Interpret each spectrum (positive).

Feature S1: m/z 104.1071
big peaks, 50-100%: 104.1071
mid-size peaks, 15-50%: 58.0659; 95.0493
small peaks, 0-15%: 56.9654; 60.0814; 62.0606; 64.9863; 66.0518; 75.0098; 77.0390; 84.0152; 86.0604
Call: Precursor loses C3H6 to 62.0606, C2H6O to 58.0659. Tentative composition C5H14NO+. Elutes at 235 s.

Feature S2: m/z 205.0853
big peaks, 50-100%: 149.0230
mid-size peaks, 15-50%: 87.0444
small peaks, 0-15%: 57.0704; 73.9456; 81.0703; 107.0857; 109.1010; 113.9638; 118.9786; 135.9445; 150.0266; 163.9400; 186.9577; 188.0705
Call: Precursor loses C4H8 to 149.0230. Assigned ions: 149.0230 C8H5O3+, 87.0444 C4H7O2+, 57.0704 C4H9+. [M+H-H2O]+ of C12H14O4; best candidate, uncertain: Monobutyl phthalate, CCCCOC(=O)c1ccccc1C(=O)O. Elutes at 233 s.
Candidates for C12H14O4 [M+H-H2O]+, with the chance of each: Monobutyl phthalate, CCCCOC(=O)c1ccccc1C(=O)O: 64% | none of these: 36%

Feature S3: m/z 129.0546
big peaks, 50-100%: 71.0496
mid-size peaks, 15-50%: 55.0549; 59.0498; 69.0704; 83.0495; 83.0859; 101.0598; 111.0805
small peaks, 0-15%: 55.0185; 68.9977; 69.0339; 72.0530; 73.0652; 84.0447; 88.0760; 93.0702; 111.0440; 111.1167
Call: Precursor loses H2O to 111.0440, CO to 101.0598, CH2O2 to 83.0495, C2H2O3 to 55.0549. Assigned ions: 111.0440 C6H7O2+, 101.0598 C5H9O2+, 83.0495 C5H7O+, 71.0496 C4H7O+, 59.0498 C3H7O+, 55.0549 C4H7+. Ion C6H9O3+, likely [M+H]+ of C6H8O3; structure open. Elutes at 231 s.

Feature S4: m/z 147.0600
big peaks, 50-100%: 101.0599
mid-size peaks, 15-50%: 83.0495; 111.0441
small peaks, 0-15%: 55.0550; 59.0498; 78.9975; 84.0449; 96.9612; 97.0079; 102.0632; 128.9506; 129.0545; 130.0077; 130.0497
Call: By mass alone: 83.0495 C5H7O+. Elutes at 222 s.

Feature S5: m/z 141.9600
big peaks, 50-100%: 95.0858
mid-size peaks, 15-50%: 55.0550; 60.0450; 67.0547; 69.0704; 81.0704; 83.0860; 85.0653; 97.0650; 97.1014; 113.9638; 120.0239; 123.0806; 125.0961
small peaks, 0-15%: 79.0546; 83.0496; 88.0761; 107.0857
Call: Unknown. Elutes at 225 s.

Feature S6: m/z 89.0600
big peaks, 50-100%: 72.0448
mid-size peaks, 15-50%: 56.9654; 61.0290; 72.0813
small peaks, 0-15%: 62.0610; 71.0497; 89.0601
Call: Precursor loses C2H4 to 61.0290. By mass alone: 61.0290 C2H5O2+. Elutes at 234 s.

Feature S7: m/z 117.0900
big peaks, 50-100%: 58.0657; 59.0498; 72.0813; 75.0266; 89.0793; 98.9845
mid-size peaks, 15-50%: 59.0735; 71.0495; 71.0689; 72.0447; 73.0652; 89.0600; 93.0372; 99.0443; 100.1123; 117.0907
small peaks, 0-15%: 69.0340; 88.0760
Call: Precursor loses C2H4 to 89.0600, C2H6O to 71.0495. Main product ions: 89.0600 C4H9O2+, 73.0652 C4H9O+, 71.0495 C4H7O+, 59.0498 C3H7O+. The ion is C6H13O2+. Much of the strong signal is not assigned to this ion. Elutes at 227 s.

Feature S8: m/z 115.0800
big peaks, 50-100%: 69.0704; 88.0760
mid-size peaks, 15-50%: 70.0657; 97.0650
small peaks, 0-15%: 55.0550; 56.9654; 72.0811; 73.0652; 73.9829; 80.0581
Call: Not annotated. Elutes at 235 s.

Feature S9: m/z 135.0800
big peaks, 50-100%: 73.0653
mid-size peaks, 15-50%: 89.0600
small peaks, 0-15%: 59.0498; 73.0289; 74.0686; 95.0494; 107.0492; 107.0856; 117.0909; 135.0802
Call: Assigned ions: 107.0492 C7H7O+, 95.0494 C6H7O+, 59.0498 C3H7O+. The ion is C9H11O+. Elutes at 221 s.

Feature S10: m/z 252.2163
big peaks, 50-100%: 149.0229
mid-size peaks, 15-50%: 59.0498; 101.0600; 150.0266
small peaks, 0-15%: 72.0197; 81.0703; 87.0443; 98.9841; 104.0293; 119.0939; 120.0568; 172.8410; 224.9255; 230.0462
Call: No confident match or formula. Elutes at 228 s.

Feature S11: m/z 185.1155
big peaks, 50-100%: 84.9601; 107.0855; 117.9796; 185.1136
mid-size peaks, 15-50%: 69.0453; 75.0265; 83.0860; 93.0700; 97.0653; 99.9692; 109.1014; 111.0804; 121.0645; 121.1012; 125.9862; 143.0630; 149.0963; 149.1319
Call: By mass alone: 121.1012 C9H13+, 111.0804 C7H11O+, 109.1014 C8H13+, 107.0855 C8H11+, 93.0700 C7H9+. Elutes at 221 s.

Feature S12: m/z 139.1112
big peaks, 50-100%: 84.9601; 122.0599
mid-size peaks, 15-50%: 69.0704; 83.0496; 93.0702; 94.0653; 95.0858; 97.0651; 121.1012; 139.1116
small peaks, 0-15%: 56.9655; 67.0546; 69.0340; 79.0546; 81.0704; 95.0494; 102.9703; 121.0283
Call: Precursor loses H2O to 121.1012, C3H6 to 97.0651, C2H6O to 93.0702, C4H8 to 83.0496. Main product ions: 121.1012 C9H13+, 97.0651 C6H9O+, 95.0858 C7H11+, 93.0702 C7H9+, 83.0496 C5H7O+, 69.0704 C5H9+. The ion is C9H15O+. Much of the strong signal is not assigned to this ion. Elutes at 234 s.

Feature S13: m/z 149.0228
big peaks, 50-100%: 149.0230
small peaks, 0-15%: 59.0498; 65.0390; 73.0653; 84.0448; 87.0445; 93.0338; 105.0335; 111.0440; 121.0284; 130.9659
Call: Precursor loses CO to 121.0284. Assigned ions: 121.0284 C7H5O2+, 105.0335 C7H5O+, 93.0338 C6H5O+, 65.0390 C5H5+. The ion is C8H5O3+. Elutes at 223 s.

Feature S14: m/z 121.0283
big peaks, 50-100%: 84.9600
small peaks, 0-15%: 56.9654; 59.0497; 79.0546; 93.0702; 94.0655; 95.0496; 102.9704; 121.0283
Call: The ion is C7H5O2+. Possibly formed in the source. Much of the strong signal is not assigned to this ion. Elutes at 224 s.

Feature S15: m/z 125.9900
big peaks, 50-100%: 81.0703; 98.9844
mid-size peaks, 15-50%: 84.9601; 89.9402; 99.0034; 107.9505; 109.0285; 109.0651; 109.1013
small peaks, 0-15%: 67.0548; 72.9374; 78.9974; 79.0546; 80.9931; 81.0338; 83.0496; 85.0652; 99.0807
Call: Not annotated. Elutes at 228 s.

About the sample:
Organisms in the study include: Bacteria, Fungi
Instrument: Q Exactive Plus
Study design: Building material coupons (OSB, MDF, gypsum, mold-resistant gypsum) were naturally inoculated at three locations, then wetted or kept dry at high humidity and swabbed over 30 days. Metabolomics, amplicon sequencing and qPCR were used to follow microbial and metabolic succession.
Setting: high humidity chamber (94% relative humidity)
Material: building material coupon swab
Data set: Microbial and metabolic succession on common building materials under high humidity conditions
